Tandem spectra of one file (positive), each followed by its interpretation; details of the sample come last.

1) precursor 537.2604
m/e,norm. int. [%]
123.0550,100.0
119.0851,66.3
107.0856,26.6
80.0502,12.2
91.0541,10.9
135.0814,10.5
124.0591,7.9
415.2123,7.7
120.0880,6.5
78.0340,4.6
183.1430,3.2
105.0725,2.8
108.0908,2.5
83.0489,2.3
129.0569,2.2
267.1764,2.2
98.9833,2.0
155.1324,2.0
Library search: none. Ranked ion formulas (unconfirmed): C30H37N2O7+ 0.09. Low-mass fragments fit 80.0502 C5H6N+. Retention time: 3.5 min.

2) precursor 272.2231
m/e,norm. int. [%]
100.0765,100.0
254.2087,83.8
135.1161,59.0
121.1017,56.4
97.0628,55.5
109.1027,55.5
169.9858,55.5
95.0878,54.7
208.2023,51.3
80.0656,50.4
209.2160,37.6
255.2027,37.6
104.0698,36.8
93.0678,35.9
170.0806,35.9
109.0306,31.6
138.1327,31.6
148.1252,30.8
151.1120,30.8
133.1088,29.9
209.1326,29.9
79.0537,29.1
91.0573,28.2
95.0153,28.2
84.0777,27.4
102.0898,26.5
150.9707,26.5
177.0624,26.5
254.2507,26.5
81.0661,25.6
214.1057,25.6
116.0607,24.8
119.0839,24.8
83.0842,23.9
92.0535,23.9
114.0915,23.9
The ion is C15H30NO3+. Retention time: 3.2 min.

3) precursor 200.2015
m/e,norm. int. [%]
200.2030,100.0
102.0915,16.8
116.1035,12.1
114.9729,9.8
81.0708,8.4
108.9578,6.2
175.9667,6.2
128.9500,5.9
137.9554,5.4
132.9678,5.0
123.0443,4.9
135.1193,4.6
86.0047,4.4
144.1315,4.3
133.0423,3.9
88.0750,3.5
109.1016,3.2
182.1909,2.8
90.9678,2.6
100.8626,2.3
Ion C12H26NO+, likely [M+H]+ of C12H25NO; structure open. Retention time: 3.7 min.

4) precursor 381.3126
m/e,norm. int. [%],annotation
81.0696,100.0,C6H9+
79.0536,93.4,C6H7+
329.2512,49.8,
109.1019,38.4,C8H13+
346.2694,34.7,
210.1857,34.3,C13H24NO+
96.0880,33.2,
149.1324,32.1,C11H17+
154.1187,31.0,
91.0533,30.6,C7H7+
145.1044,30.6,
93.0718,29.5,C7H9+
95.0863,28.4,C7H11+
311.2298,26.6,C17H31N2O3+
133.1016,25.5,C10H13+
179.1465,24.7,
119.0858,24.4,C9H11+
347.2552,24.4,
318.2788,24.0,C21H36NO+
185.1703,23.6,
105.0692,22.9,C8H9+
182.1547,20.3,C11H20NO+
139.1132,18.1,C9H15O+
199.1842,18.1,
269.1075,18.1,
300.0597,18.1,
196.1753,17.3,
109.0663,17.0,C7H9O+
177.1330,17.0,
83.0871,16.6,C6H11+
229.1044,16.6,
312.2409,16.6,
148.1203,15.9,
134.0031,15.5,
140.9629,15.5,
94.0692,15.1,
Ion formula probably C22H41N2O3+. A better scan would help confirm this. Retention time: 3.3 min.

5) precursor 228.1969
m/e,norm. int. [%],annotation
81.0703,100.0,C6H9+
79.0541,78.1,C6H7+
95.0837,59.7,
83.0860,30.1,C6H11+
228.1974,27.1,precursor
193.1612,25.5,C13H21O+
175.1507,24.4,
91.0563,23.3,
93.0676,22.7,
109.0997,19.2,C8H13+
94.0734,17.8,
96.0890,17.8,
121.0992,16.2,
92.9461,13.7,
125.0150,13.7,
133.1040,13.7,
82.0684,12.6,
105.0745,12.3,
83.0474,11.0,C5H7O+
116.9248,10.7,
153.0031,10.7,
176.1578,10.1,
108.0840,9.6,
123.1154,9.6,C9H15+
120.0852,9.3,
112.0262,9.0,
107.0837,8.5,
147.1189,8.5,C11H15+
211.0559,8.2,
78.0371,7.9,
174.0435,7.9,
76.9338,7.7,
111.0793,7.7,C7H11O+
155.0006,7.1,
163.9400,7.1,
151.1500,6.6,C11H19+
The ion is C13H26NO2+. A better scan would help confirm this. Retention time: 3.1 min.

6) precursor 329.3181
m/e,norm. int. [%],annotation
268.2637,100.0,C17H34NO+
269.2694,13.6,
109.1036,12.0,
98.9822,11.2,
184.9558,11.0,
81.0735,9.9,
107.0852,9.7,C8H11+
194.9377,7.8,
83.0494,7.3,C5H7O+
95.0842,7.1,C7H11+
183.1621,6.5,
162.0930,6.4,
93.0675,6.1,C2H9N2O2+
117.0714,5.9,C9H9+
160.9401,5.9,
108.9622,5.8,
183.1162,5.6,
107.0545,5.5,
205.0951,5.5,
115.0582,5.4,
107.9705,5.2,
130.9801,5.1,
168.9256,5.1,
109.0266,5.0,
123.1178,5.0,C9H15+
102.0884,4.7,
145.0950,4.7,
154.1272,4.7,
166.9402,4.7,
79.0536,4.6,C6H7+
122.0587,4.6,
111.0342,4.4,
136.9344,4.4,
307.1089,4.3,
87.0455,4.2,C4H7O2+
146.9032,4.2,
Ion formula probably C19H41N2O2+. Retention time: 3.3 min.
Possible structures for C19H40N2O2 [M+H]+ (probability): N,N-dimethyl-3-(tetradecanoylamino)propan-1-amine oxide, CCCCCCCCCCCCCC(=O)NCCC[N+](C)(C)[O-], p=38% | none of these, p=62%

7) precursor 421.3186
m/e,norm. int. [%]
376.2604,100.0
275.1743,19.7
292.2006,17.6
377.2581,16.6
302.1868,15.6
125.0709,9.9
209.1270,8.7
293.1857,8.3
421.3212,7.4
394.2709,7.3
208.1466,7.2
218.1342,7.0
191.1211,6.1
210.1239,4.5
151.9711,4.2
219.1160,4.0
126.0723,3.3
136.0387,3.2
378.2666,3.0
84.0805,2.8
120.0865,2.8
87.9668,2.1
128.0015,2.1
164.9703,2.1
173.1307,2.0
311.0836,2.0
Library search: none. Ranked ion formulas (unconfirmed): C23H41N4O3+ 0.12. Precursor loses C2H7N to 376.2604. Retention time: 3.4 min.

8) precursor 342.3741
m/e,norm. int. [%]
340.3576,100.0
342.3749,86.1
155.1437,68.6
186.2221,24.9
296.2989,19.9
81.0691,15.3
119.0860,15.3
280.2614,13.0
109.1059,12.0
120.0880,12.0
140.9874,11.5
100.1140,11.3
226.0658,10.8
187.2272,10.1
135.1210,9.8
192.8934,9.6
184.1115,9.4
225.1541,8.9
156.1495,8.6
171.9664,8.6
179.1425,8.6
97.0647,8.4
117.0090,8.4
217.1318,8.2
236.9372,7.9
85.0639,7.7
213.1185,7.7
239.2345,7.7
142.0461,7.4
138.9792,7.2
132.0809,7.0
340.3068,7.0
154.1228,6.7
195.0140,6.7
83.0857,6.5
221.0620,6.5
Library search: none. Ranked ion formulas (unconfirmed): C22H48NO+ 0.53. Top candidate: [M+H]+ of C22H47NO. Assuming C22H48NO+: fragments: 186.2221 C12H28N+, 155.1437 C10H19O+, 100.1140 C6H14N+, 85.0639 C5H9O+, 83.0857 C6H11+, 81.0691 C6H9+. Retention time: 3.6 min.

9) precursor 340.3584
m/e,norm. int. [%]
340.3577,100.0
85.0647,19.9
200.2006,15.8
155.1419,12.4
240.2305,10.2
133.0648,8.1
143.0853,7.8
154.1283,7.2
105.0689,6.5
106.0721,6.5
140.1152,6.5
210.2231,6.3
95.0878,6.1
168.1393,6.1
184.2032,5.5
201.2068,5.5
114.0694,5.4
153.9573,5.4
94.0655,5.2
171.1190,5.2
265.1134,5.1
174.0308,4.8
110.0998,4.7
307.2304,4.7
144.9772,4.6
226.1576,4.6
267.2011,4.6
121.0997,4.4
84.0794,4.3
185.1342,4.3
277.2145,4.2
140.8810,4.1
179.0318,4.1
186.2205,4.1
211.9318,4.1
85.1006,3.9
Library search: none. Ranked ion formulas (unconfirmed): C22H46NO+ 0.66. Top candidate: [M+H]+ of C22H45NO. Assuming C22H46NO+: main product ions: 240.2305 C15H30NO+, 210.2231 C14H28N+, 200.2006 C12H26NO+, 186.2205 C12H28N+, 155.1419 C10H19O+, 121.0997 C9H13+, 85.1006 C6H13+, 85.0647 C5H9O+, 84.0794 C5H10N+. Retention time: 3.6 min.

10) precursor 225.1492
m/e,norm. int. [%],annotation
225.1492,100.0,precursor
81.0700,36.6,C6H9+
195.1036,25.5,C11H15O3+
97.0682,22.0,
95.0867,18.9,C7H11+
169.0850,14.0,C9H13O3+
141.9380,13.0,
79.0560,12.7,C6H7+
105.0491,12.1,
124.0815,11.8,
111.0780,10.9,
83.0847,10.2,C6H11+
114.9443,10.2,
149.0946,10.2,C10H13O+
163.0751,9.9,C10H11O2+
199.0622,9.0,
210.1195,8.7,
150.0988,8.4,
151.1097,8.1,
196.0382,8.1,
93.0700,7.8,C7H9+
99.0434,7.8,C5H7O2+
165.1300,6.2,
203.0230,6.2,
148.9138,5.9,
125.0706,5.6,
93.0974,3.7,
Ion formula probably C13H21O3+. Retention time: 3.1 min.

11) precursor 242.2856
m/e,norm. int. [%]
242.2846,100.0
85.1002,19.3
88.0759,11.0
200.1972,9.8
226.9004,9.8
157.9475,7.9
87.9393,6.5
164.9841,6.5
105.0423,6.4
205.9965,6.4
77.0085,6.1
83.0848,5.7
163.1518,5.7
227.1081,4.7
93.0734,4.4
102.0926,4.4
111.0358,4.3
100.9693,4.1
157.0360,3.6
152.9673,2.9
Ion formula probably C16H36N+. Retention time: 3.7 min.

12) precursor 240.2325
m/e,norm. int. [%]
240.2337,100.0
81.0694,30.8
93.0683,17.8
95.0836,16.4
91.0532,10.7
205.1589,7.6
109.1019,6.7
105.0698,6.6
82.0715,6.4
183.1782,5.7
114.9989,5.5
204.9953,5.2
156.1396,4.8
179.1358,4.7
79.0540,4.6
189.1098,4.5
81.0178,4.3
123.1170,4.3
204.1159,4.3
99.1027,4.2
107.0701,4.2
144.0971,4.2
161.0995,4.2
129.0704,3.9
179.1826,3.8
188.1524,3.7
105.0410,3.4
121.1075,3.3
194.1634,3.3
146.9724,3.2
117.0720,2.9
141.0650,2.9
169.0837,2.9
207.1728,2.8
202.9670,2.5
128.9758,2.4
Ion formula probably C15H30NO+. Retention time: 3.1 min.

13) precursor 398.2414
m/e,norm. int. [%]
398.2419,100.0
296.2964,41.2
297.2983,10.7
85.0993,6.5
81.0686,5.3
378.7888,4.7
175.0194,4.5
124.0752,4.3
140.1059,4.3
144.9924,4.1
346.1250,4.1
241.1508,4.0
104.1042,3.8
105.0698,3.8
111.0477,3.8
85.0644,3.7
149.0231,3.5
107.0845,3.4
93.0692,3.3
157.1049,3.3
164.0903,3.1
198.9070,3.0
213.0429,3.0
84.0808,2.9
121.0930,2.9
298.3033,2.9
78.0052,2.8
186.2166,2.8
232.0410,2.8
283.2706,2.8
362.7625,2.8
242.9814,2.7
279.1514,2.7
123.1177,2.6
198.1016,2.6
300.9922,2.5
Ion formula probably C21H33N3NaO3+. Another ion of the same compound would help confirm this. Retention time: 3.8 min.

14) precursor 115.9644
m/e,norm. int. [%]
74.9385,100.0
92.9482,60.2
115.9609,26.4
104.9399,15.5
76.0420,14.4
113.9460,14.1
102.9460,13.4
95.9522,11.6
Reads as inorganic or metal-containing ion. Retention time: 3.7 min.

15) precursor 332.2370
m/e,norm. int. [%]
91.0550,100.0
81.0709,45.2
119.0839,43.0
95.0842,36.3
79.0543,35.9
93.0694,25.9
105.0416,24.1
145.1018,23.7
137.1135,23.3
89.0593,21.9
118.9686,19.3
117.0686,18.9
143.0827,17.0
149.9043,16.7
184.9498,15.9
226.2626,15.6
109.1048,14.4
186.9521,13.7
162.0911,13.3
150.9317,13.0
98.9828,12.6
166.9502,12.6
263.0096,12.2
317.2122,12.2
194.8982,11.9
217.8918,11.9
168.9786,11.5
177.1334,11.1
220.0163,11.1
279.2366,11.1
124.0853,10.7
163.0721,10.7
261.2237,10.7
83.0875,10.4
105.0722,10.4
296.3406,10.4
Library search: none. Formula: undetermined. Low-mass fragments fit 89.0593 C4H9O2+, 83.0875 C6H11+, 81.0709 C6H9+. Retention time: 3.8 min.

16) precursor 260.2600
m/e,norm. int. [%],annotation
260.2596,100.0,precursor
88.0756,83.5,C4H10NO+
212.2382,58.7,C14H30N+
81.0717,19.1,C6H9+
102.9752,15.5,
92.9540,12.5,
167.0404,12.5,
107.0849,12.2,C8H11+
114.0906,10.9,C6H12NO+
146.1007,10.2,
243.2567,10.2,
199.1466,9.9,
194.9862,9.6,
147.1110,9.2,
167.9833,9.2,
189.1008,9.2,
241.1970,8.9,
79.0575,8.6,
105.0424,8.6,
175.1374,8.6,
130.9361,7.9,
172.9431,7.9,
164.0401,7.3,
207.0317,7.3,
212.9275,7.3,
153.0683,6.9,
227.0598,6.9,
149.0951,5.3,
163.2074,5.3,
170.9901,3.6,
Ion formula probably C15H34NO2+. Retention time: 3.1 min.
Possible structures for C15H30O2 [M+NH4]+ (probability): Methyl tetradecanoate, CCCCCCCCCCCCCC(=O)OC, p=24% | Pentadecanoic acid, CCCCCCCCCCCCCCC(=O)O, p=5% | none of these, p=71%

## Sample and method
MS platform: maXis
Study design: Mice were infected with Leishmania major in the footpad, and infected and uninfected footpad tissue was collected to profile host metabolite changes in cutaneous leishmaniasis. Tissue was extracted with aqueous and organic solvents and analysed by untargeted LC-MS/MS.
This injection: run type: blank; method: aqueous extract
Title: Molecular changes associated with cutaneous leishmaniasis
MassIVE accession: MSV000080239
